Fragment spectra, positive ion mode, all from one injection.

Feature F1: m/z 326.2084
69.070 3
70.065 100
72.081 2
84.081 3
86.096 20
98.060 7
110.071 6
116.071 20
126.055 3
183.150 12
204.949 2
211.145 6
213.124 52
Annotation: [M+H]+ of C16H27N3O4; a weak lead is Ile-Pro-Pro, CCC(C)C(N)C(=O)N1CCCC1C(=O)N1CCCC1C(=O)O or something close to it. Likely class: Polypeptides. (p = 0.57). Retention 2.0 min.
Chance of each structure for C16H27N3O4 [M+H]+: Ile-Pro-Pro, CCC(C)C(N)C(=O)N1CCCC1C(=O)N1CCCC1C(=O)O: 0.57 | Leu-Pro-Pro, CC(C)CC(N)C(=O)N1CCCC1C(=O)N1CCCC1C(=O)O: 0.13 | something else: 0.30

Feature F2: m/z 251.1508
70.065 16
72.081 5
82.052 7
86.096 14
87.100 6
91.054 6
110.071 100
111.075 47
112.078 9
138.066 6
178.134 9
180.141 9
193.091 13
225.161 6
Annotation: Ion formula probably C12H19N4O2+. Likely class: Carboxylic acids and derivatives. (p = 0.82). Retention 2.1 min.

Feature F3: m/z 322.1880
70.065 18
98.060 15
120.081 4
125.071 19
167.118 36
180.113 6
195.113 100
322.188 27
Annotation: Ion C15H24N5O3+, likely [M+H]+ of C15H23N5O3; structure open. (p = 0.87). Retention 2.1 min.

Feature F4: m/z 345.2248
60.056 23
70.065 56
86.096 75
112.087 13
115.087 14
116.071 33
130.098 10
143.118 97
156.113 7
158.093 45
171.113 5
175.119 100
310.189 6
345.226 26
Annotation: [M+H]+ of C14H28N6O4; a weak lead is Gly-Ile-Arg, CCC(C)C(NC(=O)CN)C(=O)NC(CCCN=C(N)N)C(=O)O or something close to it. (p = 0.52). Retention 2.1 min.

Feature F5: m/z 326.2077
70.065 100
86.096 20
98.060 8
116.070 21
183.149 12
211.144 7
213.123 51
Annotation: [M+H]+ of C16H27N3O4; a weak lead is Ile-Pro-Pro, CCC(C)C(N)C(=O)N1CCCC1C(=O)N1CCCC1C(=O)O or something close to it. Likely class: Polypeptides. (p = 0.57). Retention 2.1 min.
Chance of each structure for C16H27N3O4 [M+H]+: Ile-Pro-Pro, CCC(C)C(N)C(=O)N1CCCC1C(=O)N1CCCC1C(=O)O: 0.57 | Leu-Pro-Pro, CC(C)CC(N)C(=O)N1CCCC1C(=O)N1CCCC1C(=O)O: 0.13 | something else: 0.30

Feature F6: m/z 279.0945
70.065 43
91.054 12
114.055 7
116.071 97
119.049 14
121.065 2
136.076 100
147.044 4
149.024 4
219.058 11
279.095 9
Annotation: By mass alone: 136.076 C8H10NO+, 116.071 C5H10NO2+, 70.065 C4H8N+. Often a marker: 136.076 (tyrosine immonium), 70.065 (proline immonium); isomers are possible. Tentative formulas, best first: C8H15N4O7+ 0.14. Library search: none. Retention 2.1 min.

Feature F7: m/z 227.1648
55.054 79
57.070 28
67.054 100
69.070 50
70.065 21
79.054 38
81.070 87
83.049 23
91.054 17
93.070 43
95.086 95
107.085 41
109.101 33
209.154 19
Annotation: Precursor loses H2O to 209.154. By mass alone: 95.086 C7H11+, 81.070 C6H9+, 67.054 C5H7+. Formula: undetermined. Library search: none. Retention 2.2 min.

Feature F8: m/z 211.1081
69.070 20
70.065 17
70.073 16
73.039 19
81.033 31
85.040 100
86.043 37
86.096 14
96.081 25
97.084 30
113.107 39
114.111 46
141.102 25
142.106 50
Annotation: Ion formula probably C10H15N2O3+. (p = 0.65). Retention 2.2 min.

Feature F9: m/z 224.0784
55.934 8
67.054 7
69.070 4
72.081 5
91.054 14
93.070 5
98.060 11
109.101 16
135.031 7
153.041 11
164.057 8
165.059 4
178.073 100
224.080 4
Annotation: Precursor loses CH2O2 to 178.073. [M+H]+ of C8H9N5O3; probably N2-Carboxyethyl-guanine, O=C(O)CCNc1nc2nc[nH]c2c(=O)[nH]1 or a near isomer. (p = 0.74). Retention 2.2 min.
Chance of each structure for C8H9N5O3 [M+H]+: 2-[(6-oxo-1,7-dihydropurin-2-yl)amino]propanoic acid, CC(Nc1nc2nc[nH]c2c(=O)[nH]1)C(=O)O: 0.15 | N2-Carboxyethyl-guanine, O=C(O)CCNc1nc2nc[nH]c2c(=O)[nH]1: 0.12 | something else: 0.73

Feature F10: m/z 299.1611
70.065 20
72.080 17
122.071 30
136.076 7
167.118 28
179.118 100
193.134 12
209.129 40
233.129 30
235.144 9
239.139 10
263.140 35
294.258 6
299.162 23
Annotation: Precursor loses 2 H2O to 263.140, C2H4O2 to 239.139, C5H8O4 to 167.118. Ion C14H23N2O5+, likely [M+H]+ of C14H22N2O5; structure open. (p = 0.74). Retention 2.2 min.

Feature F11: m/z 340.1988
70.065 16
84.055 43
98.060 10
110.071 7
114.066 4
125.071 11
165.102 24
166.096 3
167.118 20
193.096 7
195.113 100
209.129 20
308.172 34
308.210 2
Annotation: Precursor loses CH4O to 308.172. Ion C15H26N5O4+, likely [M+H]+ of C15H25N5O4; structure open. (p = 0.86). Retention 2.3 min.

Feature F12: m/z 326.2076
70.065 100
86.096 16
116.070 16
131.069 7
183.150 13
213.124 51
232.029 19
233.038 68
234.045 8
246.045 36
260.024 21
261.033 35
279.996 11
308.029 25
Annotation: [M+H]+ of C16H27N3O4; a weak lead is Ile-Pro-Pro, CCC(C)C(N)C(=O)N1CCCC1C(=O)N1CCCC1C(=O)O or something close to it. Retention 2.3 min.

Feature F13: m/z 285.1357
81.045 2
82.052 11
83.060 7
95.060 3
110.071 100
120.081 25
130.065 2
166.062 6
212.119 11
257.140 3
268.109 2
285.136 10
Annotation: [M+H]+ of C15H16N4O2; probably CYCLO(-HIS-PHE), O=C1NC(Cc2cnc[nH]2)C(=O)NC1Cc1ccccc1 or a near isomer. (p = 0.71). Retention 2.3 min.
Chance of each structure: CYCLO(-HIS-PHE), O=C1NC(Cc2cnc[nH]2)C(=O)NC1Cc1ccccc1 as [M+H]+: 0.71 | Phe-his, NC(Cc1ccccc1)C(=O)NC(Cc1cnc[nH]1)C(=O)O as [M+H-H2O]+: 0.09 | something else: 0.20

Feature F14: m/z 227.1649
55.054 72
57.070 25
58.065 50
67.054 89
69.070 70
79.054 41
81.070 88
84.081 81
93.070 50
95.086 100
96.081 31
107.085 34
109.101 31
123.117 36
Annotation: By mass alone: 95.086 C7H11+, 81.070 C6H9+, 67.054 C5H7+. Formula: undetermined. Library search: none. Retention 2.4 min.

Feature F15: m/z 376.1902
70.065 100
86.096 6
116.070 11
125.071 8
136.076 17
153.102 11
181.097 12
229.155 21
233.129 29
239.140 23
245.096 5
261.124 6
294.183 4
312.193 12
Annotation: Ion C16H30N3O5S+, likely [M+H]+ of C16H29N3O5S; structure open. (p = 0.71). Retention 2.4 min.

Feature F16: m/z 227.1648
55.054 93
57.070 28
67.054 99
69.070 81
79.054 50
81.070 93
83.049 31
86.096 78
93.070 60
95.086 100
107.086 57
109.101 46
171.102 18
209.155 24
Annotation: Precursor loses H2O to 209.155, C4H8 to 171.102. By mass alone: 95.086 C7H11+, 67.054 C5H7+, 55.054 C4H7+. Formula: undetermined. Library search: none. Retention 2.5 min.

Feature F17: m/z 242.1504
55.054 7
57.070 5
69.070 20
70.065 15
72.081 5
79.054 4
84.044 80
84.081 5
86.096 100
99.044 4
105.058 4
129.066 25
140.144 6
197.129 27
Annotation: Precursor loses CH3NO to 197.129. [M+H]+ of C11H19N3O3; a weak lead is CC(C)CC1NC(=O)C(CCC(N)=O)NC1=O or something close to it. Likely class: Carboxylic acids and derivatives. (p = 0.61). Retention 2.5 min.
Chance of each structure for C11H19N3O3 [M+H]+: CC(C)CC1NC(=O)C(CCC(N)=O)NC1=O: 0.61 | something else: 0.39

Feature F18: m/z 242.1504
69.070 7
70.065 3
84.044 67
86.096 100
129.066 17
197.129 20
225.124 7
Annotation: Precursor loses CH3NO to 197.129. [M+H]+ of C11H19N3O3; a weak lead is CC(C)CC1NC(=O)C(CCC(N)=O)NC1=O or something close to it. (p = 0.63). Retention 2.6 min.
Chance of each structure for C11H19N3O3 [M+H]+: CC(C)CC1NC(=O)C(CCC(N)=O)NC1=O: 0.63 | something else: 0.37

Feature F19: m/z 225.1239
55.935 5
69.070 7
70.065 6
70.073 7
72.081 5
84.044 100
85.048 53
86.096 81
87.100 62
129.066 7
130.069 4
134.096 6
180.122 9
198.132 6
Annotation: Ion C11H17N2O3+, likely [M+H]+ of C11H16N2O3; structure open. Likely class: Carboxylic acids and derivatives. (p = 0.72). Retention 2.6 min.
Chance of each structure for C11H18N2O4 [M+H-H2O]+: Pyroglutamylleucine, CC(C)CC(NC(=O)C1CCC(=O)N1)C(=O)O: 0.17 | PyroglutamylIsoleucine, CCC(C)C(NC(=O)C1CCC(=O)N1)C(=O)O: 0.04 | something else: 0.79

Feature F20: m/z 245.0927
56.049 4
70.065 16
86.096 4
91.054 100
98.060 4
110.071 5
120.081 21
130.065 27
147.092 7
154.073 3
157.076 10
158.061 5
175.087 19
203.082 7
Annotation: Ion C13H13N2O3+, likely [M+H]+ of C13H12N2O3; structure open. (p = 0.71). Retention 2.6 min.
Chance of each structure: 1-acetyl-3-benzylidenepiperazine-2,5-dione, CC(=O)N1CC(=O)NC(=Cc2ccccc2)C1=O as [M+H]+: 0.18 | O=C(O)CC1NC(=O)C(Cc2ccccc2)NC1=O as [M+H-H2O]+: 0.11 | something else: 0.71

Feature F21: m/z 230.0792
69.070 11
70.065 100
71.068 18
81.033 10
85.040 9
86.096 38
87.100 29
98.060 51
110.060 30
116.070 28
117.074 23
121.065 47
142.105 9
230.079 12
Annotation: Ion formula probably C11H13NNaO3+. Another ion of the same compound would help confirm this. (p = 0.82). Retention 2.7 min.

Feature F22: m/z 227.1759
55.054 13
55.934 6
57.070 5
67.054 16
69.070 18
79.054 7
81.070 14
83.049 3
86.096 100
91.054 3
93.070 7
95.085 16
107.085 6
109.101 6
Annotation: Ion C12H23N2O2+, likely [M+H]+ of C12H22N2O2; structure open. (p = 0.82). Retention 2.7 min.
Chance of each structure for C12H22N2O2 [M+H]+: Cyclo(L-leucyl-leucyl), CC(C)CC1NC(=O)C(CC(C)C)NC1=O: 0.27 | Cyclo-(Leu-Ile), CCC(C)C1N=C(O)C(CC(C)C)N=C1O: 0.04 | something else: 0.69

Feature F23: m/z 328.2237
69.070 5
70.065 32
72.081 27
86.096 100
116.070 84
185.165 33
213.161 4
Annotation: [M+H]+ of C16H29N3O4; a weak lead is Leu-Val-Pro, CC(C)CC(N)C(=O)NC(C(=O)N1CCCC1C(=O)O)C(C)C or something close to it. Likely class: Carboxylic acids and derivatives. (p = 0.52). Retention 2.8 min.
Chance of each structure for C16H29N3O4 [M+H]+: Ile-Val-Pro, CCC(C)C(N)C(=O)NC(C(=O)N1CCCC1C(=O)O)C(C)C: 0.10 | Val-Ile-Pro, CCC(C)C(NC(=O)C(N)C(C)C)C(=O)N1CCCC1C(=O)O: 0.08 | Leu-Val-Pro, CC(C)CC(N)C(=O)NC(C(=O)N1CCCC1C(=O)O)C(C)C: 0.06 | Val-Leu-Pro, CC(C)CC(NC(=O)C(N)C(C)C)C(=O)N1CCCC1C(=O)O: 0.04 | something else: 0.72

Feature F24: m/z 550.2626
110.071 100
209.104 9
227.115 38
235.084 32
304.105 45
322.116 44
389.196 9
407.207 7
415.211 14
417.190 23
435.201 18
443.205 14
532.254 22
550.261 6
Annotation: Ion C24H36N7O8+, likely [M+H]+ of C24H35N7O8; structure open. This scan alone may not settle the call. (p = 0.76). Retention 2.8 min.

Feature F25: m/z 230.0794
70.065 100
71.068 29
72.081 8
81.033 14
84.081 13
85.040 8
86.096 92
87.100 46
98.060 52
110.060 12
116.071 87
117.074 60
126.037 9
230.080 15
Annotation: Ion formula probably C11H13NNaO3+. Another ion of the same compound would help confirm this. (p = 0.87). Retention 2.8 min.

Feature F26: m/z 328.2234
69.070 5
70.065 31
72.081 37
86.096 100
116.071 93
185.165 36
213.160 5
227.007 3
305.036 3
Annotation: [M+H]+ of C16H29N3O4; a weak lead is Leu-Val-Pro, CC(C)CC(N)C(=O)NC(C(=O)N1CCCC1C(=O)O)C(C)C or something close to it. Likely class: Carboxylic acids and derivatives. (p = 0.52). Retention 2.8 min.
Chance of each structure for C16H29N3O4 [M+H]+: Ile-Val-Pro, CCC(C)C(N)C(=O)NC(C(=O)N1CCCC1C(=O)O)C(C)C: 0.10 | Val-Ile-Pro, CCC(C)C(NC(=O)C(N)C(C)C)C(=O)N1CCCC1C(=O)O: 0.08 | Leu-Val-Pro, CC(C)CC(N)C(=O)NC(C(=O)N1CCCC1C(=O)O)C(C)C: 0.06 | Val-Leu-Pro, CC(C)CC(NC(=O)C(N)C(C)C)C(=O)N1CCCC1C(=O)O: 0.04 | something else: 0.72

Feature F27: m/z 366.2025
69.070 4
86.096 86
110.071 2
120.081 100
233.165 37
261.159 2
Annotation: [M+H]+ of C18H27N3O5; a weak lead is Phe-Leu-Ser, CC(C)CC(NC(=O)C(N)Cc1ccccc1)C(=O)NC(CO)C(=O)O or something close to it. (p = 0.53). Retention 2.8 min.
Chance of each structure for C18H27N3O5 [M+H]+: Phe-Ile-Ser, CCC(C)C(NC(=O)C(N)Cc1ccccc1)C(=O)NC(CO)C(=O)O: 0.17 | Phe-Leu-Ser, CC(C)CC(NC(=O)C(N)Cc1ccccc1)C(=O)NC(CO)C(=O)O: 0.17 | Leu-Phe-Ser, CC(C)CC(N)C(=O)NC(Cc1ccccc1)C(=O)NC(CO)C(=O)O: 0.03 | something else: 0.63

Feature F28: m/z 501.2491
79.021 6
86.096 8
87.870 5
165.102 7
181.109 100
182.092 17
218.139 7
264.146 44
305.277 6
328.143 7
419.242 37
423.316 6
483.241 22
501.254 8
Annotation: By mass alone: 165.102 C9H13N2O+, 86.096 C5H12N+. Formula: undetermined. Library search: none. Retention 2.9 min.

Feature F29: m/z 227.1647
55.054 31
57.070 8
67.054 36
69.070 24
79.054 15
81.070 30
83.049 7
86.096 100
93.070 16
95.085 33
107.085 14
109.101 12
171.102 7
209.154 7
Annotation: By mass alone: 95.085 C7H11+, 67.054 C5H7+, 55.054 C4H7+. Formula: undetermined. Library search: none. Retention 2.9 min.

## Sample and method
Organism: Burkholderia
Mass spectrometer: Orbitrap ID-X
Run details: extract: butanol; medium: M20; method: Orbitrap ID-X LC-MS/MS
Data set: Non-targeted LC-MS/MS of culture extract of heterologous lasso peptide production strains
